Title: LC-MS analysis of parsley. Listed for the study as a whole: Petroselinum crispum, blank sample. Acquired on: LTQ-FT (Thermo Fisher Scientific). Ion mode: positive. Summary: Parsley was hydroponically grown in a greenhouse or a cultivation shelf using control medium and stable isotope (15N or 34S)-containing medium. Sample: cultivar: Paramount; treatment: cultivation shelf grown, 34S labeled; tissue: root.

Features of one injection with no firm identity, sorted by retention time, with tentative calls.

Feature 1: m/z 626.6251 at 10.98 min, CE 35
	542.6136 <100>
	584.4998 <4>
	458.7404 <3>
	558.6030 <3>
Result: Likely inorganic or metal-containing ion. Confidence 0.65.

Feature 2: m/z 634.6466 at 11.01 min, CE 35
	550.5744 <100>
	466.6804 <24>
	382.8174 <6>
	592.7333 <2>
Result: Likely inorganic or metal-containing ion. Confidence 0.65.

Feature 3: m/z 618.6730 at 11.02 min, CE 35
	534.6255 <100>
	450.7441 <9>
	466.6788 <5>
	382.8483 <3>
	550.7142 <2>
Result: Likely inorganic or metal-containing ion. Confidence 0.65.

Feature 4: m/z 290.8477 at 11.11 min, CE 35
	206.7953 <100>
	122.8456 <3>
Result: Likely inorganic or metal-containing ion. This scan alone may not settle the call. Confidence 0.78.

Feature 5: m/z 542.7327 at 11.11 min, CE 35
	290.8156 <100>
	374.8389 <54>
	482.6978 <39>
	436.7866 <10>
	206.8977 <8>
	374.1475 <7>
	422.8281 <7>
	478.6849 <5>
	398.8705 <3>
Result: Likely inorganic or metal-containing ion. Confidence 0.65.

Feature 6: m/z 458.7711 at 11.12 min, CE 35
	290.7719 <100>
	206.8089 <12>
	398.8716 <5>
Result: Likely inorganic or metal-containing ion. Confidence 0.65.

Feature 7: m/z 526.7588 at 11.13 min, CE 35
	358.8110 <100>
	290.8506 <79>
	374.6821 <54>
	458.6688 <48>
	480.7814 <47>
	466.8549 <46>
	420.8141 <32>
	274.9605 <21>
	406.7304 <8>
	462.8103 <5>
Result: Likely inorganic or metal-containing ion. Confidence 0.65.

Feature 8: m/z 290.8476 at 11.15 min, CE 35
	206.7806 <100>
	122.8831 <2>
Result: Likely inorganic or metal-containing ion. This scan alone may not settle the call. Confidence 0.78.

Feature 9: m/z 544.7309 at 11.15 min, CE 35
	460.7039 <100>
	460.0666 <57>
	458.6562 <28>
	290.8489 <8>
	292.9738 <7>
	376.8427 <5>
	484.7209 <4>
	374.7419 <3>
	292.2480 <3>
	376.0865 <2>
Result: Likely inorganic or metal-containing ion. Confidence 0.65.

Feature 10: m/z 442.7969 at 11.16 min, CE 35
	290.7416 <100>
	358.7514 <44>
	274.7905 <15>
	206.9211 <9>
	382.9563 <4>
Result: Likely inorganic or metal-containing ion. Confidence 0.65.

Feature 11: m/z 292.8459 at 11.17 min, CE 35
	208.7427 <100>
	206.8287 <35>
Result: Likely inorganic or metal-containing ion. This scan alone may not settle the call. Confidence 0.78.

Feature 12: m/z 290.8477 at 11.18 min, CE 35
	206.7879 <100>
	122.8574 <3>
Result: Likely inorganic or metal-containing ion. This scan alone may not settle the call. Confidence 0.78.

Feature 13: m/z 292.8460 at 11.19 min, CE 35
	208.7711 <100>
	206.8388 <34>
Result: Likely inorganic or metal-containing ion. Confidence 0.80.

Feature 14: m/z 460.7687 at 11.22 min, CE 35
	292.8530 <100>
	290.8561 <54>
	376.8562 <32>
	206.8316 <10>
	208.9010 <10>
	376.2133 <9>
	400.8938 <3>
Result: Likely inorganic or metal-containing ion. Confidence 0.65.

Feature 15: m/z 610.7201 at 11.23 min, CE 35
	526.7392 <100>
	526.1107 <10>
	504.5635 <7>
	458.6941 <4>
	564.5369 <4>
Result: Likely inorganic or metal-containing ion. Confidence 0.65.

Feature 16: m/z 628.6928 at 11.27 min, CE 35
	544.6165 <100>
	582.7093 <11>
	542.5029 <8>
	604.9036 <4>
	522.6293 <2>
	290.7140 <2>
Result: Likely inorganic or metal-containing ion. Confidence 0.65.

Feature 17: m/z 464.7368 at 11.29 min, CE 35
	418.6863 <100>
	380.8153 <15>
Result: Likely inorganic or metal-containing ion. This scan alone may not settle the call. Confidence 0.78.

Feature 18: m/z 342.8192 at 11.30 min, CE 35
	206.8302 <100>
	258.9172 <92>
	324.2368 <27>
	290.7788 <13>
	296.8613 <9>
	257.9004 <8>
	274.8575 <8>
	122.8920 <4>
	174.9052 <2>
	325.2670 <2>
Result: Likely inorganic or metal-containing ion. Confidence 0.65.

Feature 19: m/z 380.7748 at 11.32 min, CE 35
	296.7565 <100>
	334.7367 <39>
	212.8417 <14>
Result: Likely inorganic or metal-containing ion. This scan alone may not settle the call. Confidence 0.78.

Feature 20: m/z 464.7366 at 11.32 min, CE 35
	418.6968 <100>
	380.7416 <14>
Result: Likely inorganic or metal-containing ion. This scan alone may not settle the call. Confidence 0.78.

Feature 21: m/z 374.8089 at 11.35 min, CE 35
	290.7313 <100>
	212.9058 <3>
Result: Likely inorganic or metal-containing ion. Confidence 0.65.

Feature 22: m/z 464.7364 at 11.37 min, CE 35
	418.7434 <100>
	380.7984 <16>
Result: Likely inorganic or metal-containing ion. This scan alone may not settle the call. Confidence 0.78.

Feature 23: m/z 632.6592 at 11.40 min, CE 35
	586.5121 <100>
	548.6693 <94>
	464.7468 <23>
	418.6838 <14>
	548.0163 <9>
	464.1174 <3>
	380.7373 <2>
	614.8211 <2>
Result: Likely inorganic or metal-containing ion. Confidence 0.65.

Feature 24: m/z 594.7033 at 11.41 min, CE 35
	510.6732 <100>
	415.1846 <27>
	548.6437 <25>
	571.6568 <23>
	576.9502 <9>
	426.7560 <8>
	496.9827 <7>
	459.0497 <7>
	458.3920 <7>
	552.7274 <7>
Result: Likely inorganic or metal-containing ion. Confidence 0.65.

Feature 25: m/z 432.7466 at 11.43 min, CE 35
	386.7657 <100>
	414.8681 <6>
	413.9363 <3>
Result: Likely inorganic or metal-containing ion. Confidence 0.65.

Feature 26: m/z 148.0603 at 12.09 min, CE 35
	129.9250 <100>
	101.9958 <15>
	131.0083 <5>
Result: Tentative composition C5H10NO4+. Some main peaks are unassigned, so the spectrum may be mixed. The spectrum may be mixed.

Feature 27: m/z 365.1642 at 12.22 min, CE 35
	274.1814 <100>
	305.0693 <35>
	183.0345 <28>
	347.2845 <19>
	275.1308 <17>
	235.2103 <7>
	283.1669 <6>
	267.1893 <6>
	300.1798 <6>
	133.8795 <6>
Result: Tentative composition C12H29O12+. This ion alone may not settle the call. Some main peaks are unassigned, so the spectrum may be mixed.

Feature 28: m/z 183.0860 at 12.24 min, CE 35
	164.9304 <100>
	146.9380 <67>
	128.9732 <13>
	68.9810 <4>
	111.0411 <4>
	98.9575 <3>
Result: Tentative composition C6H15O6+. This scan alone may not settle the call. Some main peaks are unassigned, so the spectrum may be mixed.

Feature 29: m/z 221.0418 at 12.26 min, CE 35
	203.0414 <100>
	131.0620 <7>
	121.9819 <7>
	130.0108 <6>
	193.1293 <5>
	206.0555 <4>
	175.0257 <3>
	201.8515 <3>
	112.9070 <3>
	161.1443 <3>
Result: Tentative composition C6H14KO6+. This ion alone may not settle the call. Some main peaks are unassigned, so the spectrum may be mixed.

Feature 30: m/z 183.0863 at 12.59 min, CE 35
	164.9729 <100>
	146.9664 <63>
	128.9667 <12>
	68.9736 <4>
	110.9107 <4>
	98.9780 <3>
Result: Tentative composition C6H15O6+. This scan alone may not settle the call. Some main peaks are unassigned, so the spectrum may be mixed.

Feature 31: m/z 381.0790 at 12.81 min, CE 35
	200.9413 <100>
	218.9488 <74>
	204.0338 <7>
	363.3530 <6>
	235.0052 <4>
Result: Likely inorganic or metal-containing ion. Confidence 0.65.

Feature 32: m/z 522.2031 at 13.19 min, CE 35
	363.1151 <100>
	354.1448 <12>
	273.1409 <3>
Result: Tentative formulas, best first: C26H31F3N3O3S+ (score 0.39, explains 93%).

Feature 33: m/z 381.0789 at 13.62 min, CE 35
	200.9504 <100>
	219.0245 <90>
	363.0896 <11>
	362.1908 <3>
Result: Tentative formulas, best first: C13H23N2O5P2S+ (score 0.26, explains 72%).

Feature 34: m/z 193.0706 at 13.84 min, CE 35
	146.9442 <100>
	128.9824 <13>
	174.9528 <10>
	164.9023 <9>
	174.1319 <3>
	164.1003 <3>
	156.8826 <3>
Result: Tentative composition C7H13O6+. Some main peaks are unassigned, so the spectrum may be mixed.
